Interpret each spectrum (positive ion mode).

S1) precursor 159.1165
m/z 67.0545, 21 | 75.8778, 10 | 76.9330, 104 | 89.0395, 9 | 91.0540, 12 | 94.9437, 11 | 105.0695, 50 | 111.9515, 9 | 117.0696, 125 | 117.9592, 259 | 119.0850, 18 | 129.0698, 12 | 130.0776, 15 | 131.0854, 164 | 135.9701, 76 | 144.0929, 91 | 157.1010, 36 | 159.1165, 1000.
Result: Composition C12H15+; not identified further. A better scan would help confirm this. It comes off at 315 s.

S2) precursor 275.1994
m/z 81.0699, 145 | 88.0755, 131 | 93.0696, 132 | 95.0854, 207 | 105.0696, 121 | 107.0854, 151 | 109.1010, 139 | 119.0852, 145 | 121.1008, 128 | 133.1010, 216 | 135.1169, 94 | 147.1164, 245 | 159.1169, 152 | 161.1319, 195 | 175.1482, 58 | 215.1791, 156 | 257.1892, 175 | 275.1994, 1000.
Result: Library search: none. No formula scored well. Mass differences fit H2O to 257.1892, C2H4O2 to 215.1791. Fragments with one fitting formula: 161.1319 C12H17+, 159.1169 C12H15+, 147.1164 C11H15+, 135.1169 C10H15+, 133.1010 C10H13+, 121.1008 C9H13+, 119.0852 C9H11+, 109.1010 C8H13+, 107.0854 C8H11+, 105.0696 C8H9+, 95.0854 C7H11+, 93.0696 C7H9+, 81.0699 C6H9+. It comes off at 313 s.

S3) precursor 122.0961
m/z 55.0546, 9 "C4H7+" | 56.9651, 40 | 67.0544, 29 "C5H7+" | 70.0127, 41 | 72.9373, 30 | 79.0179, 161 | 79.0543, 75 "C6H7+" | 80.0576, 10 | 81.0699, 63 "C6H9+" | 88.0230, 67 | 91.0541, 18 "C7H7+" | 93.0697, 119 "C7H9+" | 94.0731, 28 | 95.0855, 13 "C7H11+" | 100.0242, 9 | 105.0697, 28 "C8H9+" | 107.0727, 55 "C7H9N+•" | 122.0962, 1000 "C8H12N+ (precursor)".
Result: Composition C8H12N+; not identified further. It comes off at 344 s.

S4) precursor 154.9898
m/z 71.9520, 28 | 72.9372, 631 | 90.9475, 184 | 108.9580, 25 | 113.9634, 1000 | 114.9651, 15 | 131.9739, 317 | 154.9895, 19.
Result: Likely inorganic or metal-containing ion. It comes off at 324 s.

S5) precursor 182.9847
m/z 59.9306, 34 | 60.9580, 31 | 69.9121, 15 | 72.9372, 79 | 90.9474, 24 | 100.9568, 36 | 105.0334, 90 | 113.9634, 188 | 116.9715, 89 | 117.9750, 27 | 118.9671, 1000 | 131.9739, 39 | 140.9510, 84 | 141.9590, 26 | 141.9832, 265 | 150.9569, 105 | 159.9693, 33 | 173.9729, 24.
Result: Likely inorganic or metal-containing ion. It comes off at 322 s.

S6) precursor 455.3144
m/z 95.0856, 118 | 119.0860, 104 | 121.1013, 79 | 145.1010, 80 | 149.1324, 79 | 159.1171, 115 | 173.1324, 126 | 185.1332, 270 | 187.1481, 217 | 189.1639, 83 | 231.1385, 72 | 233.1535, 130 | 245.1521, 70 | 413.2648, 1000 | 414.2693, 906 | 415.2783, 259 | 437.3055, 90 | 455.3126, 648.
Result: Composition C29H43O4+; not identified further. A better scan would help confirm this. It comes off at 315 s.

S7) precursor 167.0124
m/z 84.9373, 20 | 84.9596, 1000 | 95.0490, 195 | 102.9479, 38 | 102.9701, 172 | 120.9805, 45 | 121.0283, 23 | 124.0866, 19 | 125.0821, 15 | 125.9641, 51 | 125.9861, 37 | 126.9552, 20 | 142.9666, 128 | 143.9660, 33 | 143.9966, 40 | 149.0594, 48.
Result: Likely inorganic or metal-containing ion. It comes off at 336 s.

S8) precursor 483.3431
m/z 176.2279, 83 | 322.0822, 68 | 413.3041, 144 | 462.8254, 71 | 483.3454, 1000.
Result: Best ion formula, uncertain: C29H48NaO4+. It comes off at 315 s.

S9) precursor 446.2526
m/z 63.9358, 15 | 69.0338, 66 "C4H5O+" | 107.0856, 100 "C8H11+" | 109.1189, 20 | 119.0853, 1000 "C9H11+" | 120.0891, 39 | 129.0543, 21 | 133.0640, 17 | 135.0801, 277 "C9H11O+" | 143.0387, 21 | 147.0645, 23 | 415.2080, 36.
Result: Likely formula C25H32O6 ([M+NH4]+, ion C25H36NO6+). It comes off at 334 s.
Ranked candidates for C25H32O6 [M+NH4]+: 0.13 Cc1ccc(C2OC(C(O)CO)C3OC(c4ccc(C)c(C)c4)OC(C)C3O2)cc1C | 0.09 Cc1ccc(C2OC3COC(c4ccc(C(C)C)cc4)OC3C(C(O)CO)O2)cc1C | 0.05 Cc1ccc(C2OCC3OC(c4ccc(C(C)C)cc4)OC(C(O)CO)C3O2)cc1C | 0.73 none of these

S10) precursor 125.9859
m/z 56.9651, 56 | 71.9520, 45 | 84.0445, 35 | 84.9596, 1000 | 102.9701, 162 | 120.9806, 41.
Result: Reads as calcium adduct ion (CaC3H4NO2+). It comes off at 336 s.

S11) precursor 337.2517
m/z 52.0426, 26 | 52.9510, 27 | 57.0847, 27 | 121.1008, 63 "C9H13+" | 135.1168, 34 "C10H15+" | 159.1174, 66 "C12H15+" | 183.1156, 43 "C14H15+" | 197.1308, 37 | 213.1633, 154 "C16H21+" | 223.1483, 45 "C17H19+" | 225.1642, 50 "C17H21+" | 229.1582, 58 "C16H21O+" | 267.2097, 53 "C20H27+" | 281.1915, 43 | 319.2429, 314 | 337.2522, 1000 "C24H33O+ (precursor)".
Result: Best ion formula, uncertain: C24H33O+. It comes off at 349 s.

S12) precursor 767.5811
m/z 81.0698, 52 "C6H9+" | 95.0854, 52 "C7H11+" | 121.1009, 48 "C9H13+" | 135.1165, 87 "C10H15+" | 149.1322, 62 "C11H17+" | 161.1322, 77 "C12H17+" | 175.1473, 60 "C13H19+" | 189.1643, 46 "C14H21+" | 195.1377, 68 "C12H19O2+" | 215.1790, 80 "C16H23+" | 221.1534, 53 "C14H21O2+" | 243.2107, 47 "C18H27+" | 247.1685, 43 "C16H23O2+" | 275.2008, 44 "C18H27O2+" | 321.2565, 52 "C24H33+" | 339.2680, 114 "C24H35O+" | 357.2782, 1000 "C24H37O2+" | 358.2810, 134.
Result: [M+H]+ of C48H78O7; a weak lead is CC(CCC(=O)OC1CCC2(C)C(CCC3C2CC(O)C2(C)C(C(C)CCC(=O)O)CCC32)C1)C1CCC2C3CCC4CC(O)CCC4(C)C3CC(O)C12C or something close to it. Likely class: Steroids and steroid derivatives. It comes off at 346 s.

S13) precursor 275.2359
m/z 57.0706, 70 "C4H9+" | 88.0755, 98 | 95.0853, 304 "C7H11+" | 97.0644, 526 "C6H9O+" | 105.0699, 146 "C8H9+" | 107.0857, 79 "C8H11+" | 109.1011, 129 "C8H13+" | 111.0067, 92 | 121.1012, 153 "C9H13+" | 133.1014, 125 "C10H13+" | 147.1168, 160 "C11H15+" | 159.1173, 105 "C12H15+" | 161.1328, 131 "C12H17+" | 173.1320, 94 "C13H17+" | 189.0448, 88 | 215.1797, 138 "C16H23+" | 256.2628, 88 | 275.2374, 1000 "C19H31O+ (precursor)".
Result: Likely formula C19H30O ([M+H]+, ion C19H31O+). It comes off at 319 s.
Ranked candidates for C19H30O [M+H]+: 0.42 Androstenol, CC12C=CCC1C1CCC3CC(O)CCC3(C)C1CC2 | 0.12 CC12CCC3C(CCC4CCCCC43C)C1CC(=O)C2 | 0.12 (5alpha)-androstan-17-one, CC12CCC3C(CCC4CCCCC43C)C1CCC2=O | 0.07 CC1C(=O)CC2C1CCC1C2CCC2CCCCC21C | 0.27 none of these

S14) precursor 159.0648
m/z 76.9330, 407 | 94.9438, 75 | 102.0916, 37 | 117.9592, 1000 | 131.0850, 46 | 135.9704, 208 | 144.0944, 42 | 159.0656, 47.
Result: Likely inorganic or metal-containing ion. It comes off at 331 s.

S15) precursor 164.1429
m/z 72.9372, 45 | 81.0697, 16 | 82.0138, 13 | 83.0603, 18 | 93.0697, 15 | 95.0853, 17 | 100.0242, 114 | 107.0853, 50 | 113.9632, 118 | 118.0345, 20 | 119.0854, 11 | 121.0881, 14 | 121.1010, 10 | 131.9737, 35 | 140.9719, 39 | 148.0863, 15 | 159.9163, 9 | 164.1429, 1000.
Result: Composition C11H18N+; not identified further. This ion alone may not settle the call. It comes off at 321 s.

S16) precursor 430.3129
m/z 75.0264, 1000 "C3H7S+" | 81.0699, 38 | 92.0528, 274 "C3H10NS+" | 95.0852, 44 "C7H11+" | 107.0851, 65 "C8H11+" | 133.1010, 50 "C10H13+" | 135.1165, 38 | 147.1163, 56 "C11H15+" | 149.1326, 51 "C11H17+" | 174.0941, 67 "C8H16NOS+" | 199.1478, 42 "C15H19+" | 201.1630, 65 "C15H21+" | 211.1472, 66 "C16H19+" | 215.1793, 118 "C16H23+" | 229.1944, 43 "C17H25+" | 321.2586, 57 | 339.2685, 160 "C24H35O+" | 430.3123, 634 "C27H44NOS+ (precursor)".
Result: Likely formula C27H47NO3S ([M+H-2H2O]+, ion C27H44NOS+). A better scan would help confirm this. It comes off at 336 s.
Ranked candidates for C27H47NO3S [M+H-2H2O]+: 0.17 CSCCNC(=O)CCC(C)C1CCC2C3C(O)CC4CC(O)CCC4(C)C3CCC12C | 0.08 CSCCNC(=O)CCC(C)C1CCC2C3CC(O)C4CC(O)CCC4(C)C3CCC12C (in silico) | 0.03 CSCCNC(=O)CCC(C)C1CCC2C3CCC4CC(O)CCC4(C)C3CC(O)C12C | 0.72 none of these

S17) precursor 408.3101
m/z 95.0854, 49 "C7H11+" | 107.0855, 59 "C8H11+" | 121.1010, 63 "C9H13+" | 133.1011, 24 | 135.1169, 47 "C10H15+" | 145.1011, 43 "C11H13+" | 147.1170, 25 | 159.1170, 51 "C12H15+" | 161.1327, 24 | 213.1628, 80 "C16H21+" | 319.2417, 97 "C24H31+" | 337.2517, 408 "C24H33O+" | 338.2558, 50 | 355.2628, 1000 "C24H35O2+" | 356.2649, 131 | 373.2735, 345 "C24H37O3+" | 374.2770, 53 | 408.3147, 64 "C24H42NO4+ (precursor)".
Result: [M+NH4]+ of C24H38O4; a weak lead is 7alpha-hydroxy-3-oxo-5beta-cholan-24-oate, CC(CCC(=O)O)C1CCC2C3C(O)CC4CC(=O)CCC4(C)C3CCC12C or something close to it. Likely class: Steroids and steroid derivatives. It comes off at 348 s.
Ranked candidates for C24H38O4 [M+NH4]+: 0.30 Apocholic acid, CC(CCC(=O)O)C1CCC2=C3CCC4CC(O)CCC4(C)C3CC(O)C21C | 0.12 7alpha-hydroxy-3-oxo-5beta-cholan-24-oate, CC(CCC(=O)O)C1CCC2C3C(O)CC4CC(=O)CCC4(C)C3CCC12C | 0.58 none of these

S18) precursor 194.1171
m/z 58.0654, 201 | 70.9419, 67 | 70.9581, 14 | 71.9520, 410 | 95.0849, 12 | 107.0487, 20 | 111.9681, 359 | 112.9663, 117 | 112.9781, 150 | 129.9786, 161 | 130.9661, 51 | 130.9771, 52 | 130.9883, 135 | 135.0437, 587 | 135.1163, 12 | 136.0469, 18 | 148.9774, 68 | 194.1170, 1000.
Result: Likely formula C11H16NO2 ([M]+, ion C11H16NO2+). It comes off at 324 s.

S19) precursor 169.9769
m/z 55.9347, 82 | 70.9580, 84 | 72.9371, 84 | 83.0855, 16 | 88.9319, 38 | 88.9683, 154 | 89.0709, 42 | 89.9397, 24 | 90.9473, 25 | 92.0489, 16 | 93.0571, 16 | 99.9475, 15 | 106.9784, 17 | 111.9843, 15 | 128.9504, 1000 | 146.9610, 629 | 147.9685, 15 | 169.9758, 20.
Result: Likely inorganic or metal-containing ion. It comes off at 335 s.

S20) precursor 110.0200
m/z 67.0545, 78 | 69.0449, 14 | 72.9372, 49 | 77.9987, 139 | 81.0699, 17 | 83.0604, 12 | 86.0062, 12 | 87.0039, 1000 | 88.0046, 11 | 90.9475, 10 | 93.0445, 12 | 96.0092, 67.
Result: Reads as magnesium adduct ion (MgC2H4N3O+). A better scan would help confirm this. It comes off at 323 s.

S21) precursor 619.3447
m/z 148.0729, 216 "C7H11NNaO+" | 149.0762, 13 | 184.0725, 25 | 202.0833, 912 "C10H13NNaO2+" | 203.0867, 67 | 313.1515, 20 | 314.1539, 23 | 315.1667, 1000 | 316.1702, 108 | 326.1548, 14 | 327.1671, 206 "C17H24N2NaO3+" | 328.1703, 19 | 619.3416, 23 "C33H48N4NaO6+ (precursor)".
Result: [M+Na]+ of C33H48N4O6, probably Stercobilinogen, CCC1C(=O)NC(Cc2[nH]c(Cc3[nH]c(CC4NC(=O)C(C)C4CC)c(C)c3CCC(=O)O)c(CCC(=O)O)c2C)C1C. It comes off at 310 s.
Ranked candidates for C33H48N4O6 [M+Na]+: 0.77 Stercobilinogen, CCC1C(=O)NC(Cc2[nH]c(Cc3[nH]c(CC4NC(=O)C(C)C4CC)c(C)c3CCC(=O)O)c(CCC(=O)O)c2C)C1C | 0.23 none of these

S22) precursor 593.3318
m/z 59.0644, 26 | 61.9467, 20 | 101.0554, 25 | 124.0755, 59 "C7H10NO+" | 136.1119, 121 "C9H14N+" | 140.0683, 44 | 152.8846, 25 | 180.1015, 1000 "C10H14NO2+" | 259.1810, 61 "C16H23N2O+" | 261.7687, 31 | 299.1744, 117 "C18H23N2O2+" | 303.1691, 206 "C17H23N2O3+" | 325.9053, 27 | 347.1597, 158 "C18H23N2O5+".
Result: Tentatively Urobilinogen, CCC1=C(C)C(Cc2[nH]c(Cc3[nH]c(CC4NC(=O)C(C)=C4CC)c(C)c3CCC(=O)O)c(CCC(=O)O)c2C)NC1=O (C33H44N4O6, [M+H]+). Likely class: Tetrapyrroles and derivatives. It comes off at 302 s.
Ranked candidates for C33H44N4O6 [M+H]+: 0.59 Urobilinogen, CCC1=C(C)C(Cc2[nH]c(Cc3[nH]c(CC4NC(=O)C(C)=C4CC)c(C)c3CCC(=O)O)c(CCC(=O)O)c2C)NC1=O | 0.08 CCC1=C(C)C(Cc2[nH]c(Cc3[nH]c(CC4NC(=O)C(CC)=C4C)c(C)c3CCC(=O)O)c(CCC(=O)O)c2C)NC1=O | 0.33 none of these

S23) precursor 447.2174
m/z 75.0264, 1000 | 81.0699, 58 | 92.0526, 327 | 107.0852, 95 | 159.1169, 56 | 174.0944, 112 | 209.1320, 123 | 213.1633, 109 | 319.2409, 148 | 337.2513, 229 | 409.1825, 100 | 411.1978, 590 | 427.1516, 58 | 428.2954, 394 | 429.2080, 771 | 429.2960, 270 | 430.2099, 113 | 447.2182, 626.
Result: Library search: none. No formula scored well. Mass differences fit H2O to 429.2080, 2 H2O to 411.1978. Fragments with one fitting formula: 159.1169 C12H15+, 107.0852 C8H11+, 81.0699 C6H9+. It comes off at 308 s.

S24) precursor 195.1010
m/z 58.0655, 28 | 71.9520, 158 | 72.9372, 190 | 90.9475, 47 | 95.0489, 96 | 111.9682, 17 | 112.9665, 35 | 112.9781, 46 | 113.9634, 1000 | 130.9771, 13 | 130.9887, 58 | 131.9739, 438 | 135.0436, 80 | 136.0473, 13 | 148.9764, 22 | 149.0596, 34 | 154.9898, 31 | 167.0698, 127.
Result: Likely formula C11H14O3 ([M+H]+, ion C11H15O3+). Much of the strong signal is not assigned to this ion. It comes off at 334 s.

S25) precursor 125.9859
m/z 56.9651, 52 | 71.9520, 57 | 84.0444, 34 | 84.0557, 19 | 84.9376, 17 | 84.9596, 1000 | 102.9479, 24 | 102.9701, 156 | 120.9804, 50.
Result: Reads as calcium adduct ion (CaC3H4NO2+). It comes off at 303 s.

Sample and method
Organism: Rattus
Acquired on: Q Exactive
Preparation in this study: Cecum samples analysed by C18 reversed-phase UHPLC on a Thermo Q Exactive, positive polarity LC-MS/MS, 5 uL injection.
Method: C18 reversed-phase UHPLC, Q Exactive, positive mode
Material: cecum
Study: SEED - Rat Cecum
Accession: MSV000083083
